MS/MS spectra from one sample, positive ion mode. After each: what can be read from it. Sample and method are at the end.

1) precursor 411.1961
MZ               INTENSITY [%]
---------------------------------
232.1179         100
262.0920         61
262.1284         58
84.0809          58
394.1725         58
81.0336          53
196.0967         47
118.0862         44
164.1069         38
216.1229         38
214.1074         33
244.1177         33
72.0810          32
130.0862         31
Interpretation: Low-mass fragments fit 118.0862 C5H12NO2+, 84.0809 C5H10N+, 72.0810 C4H10N+. Often a marker: 84.0809 (lysine or pipecolate immonium); isomers are possible. No formula scored well. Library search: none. tR 21 s.

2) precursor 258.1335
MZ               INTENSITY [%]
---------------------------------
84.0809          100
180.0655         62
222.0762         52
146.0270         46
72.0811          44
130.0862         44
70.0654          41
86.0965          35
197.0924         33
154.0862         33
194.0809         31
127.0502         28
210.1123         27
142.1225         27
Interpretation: Assigned ions: 180.0655 C9H10NO3+, 84.0809 C5H10N+. C12H20NO5+; most likely C12H19NO5 as [M+H]+. No structure assigned. Estimated probability 0.73. tR 26 s.

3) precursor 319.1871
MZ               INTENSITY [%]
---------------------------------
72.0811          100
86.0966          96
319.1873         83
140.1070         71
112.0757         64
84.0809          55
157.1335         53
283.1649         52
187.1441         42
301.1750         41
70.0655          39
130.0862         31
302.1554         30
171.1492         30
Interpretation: Neutral losses: 2 H2O to 283.1649, C5H8O4 to 187.1441, C6H10O5 to 157.1335. Fragment formulas: 140.1070 C8H14NO+, 86.0966 C5H12N+, 72.0811 C4H10N+. Tentative composition C14H27N2O6+. Estimated probability 0.79. tR 29 s.

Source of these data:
Species: Mus musculus
Acquired on: Q Exactive
Study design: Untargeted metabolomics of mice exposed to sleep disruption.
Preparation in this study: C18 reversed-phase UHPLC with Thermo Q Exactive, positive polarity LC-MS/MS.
Treatment: sleep disruption (group not specified)
Strain: C57BL/6N
Method: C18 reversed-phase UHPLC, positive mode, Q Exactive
Dataset: ONR MouseStudy
Accession: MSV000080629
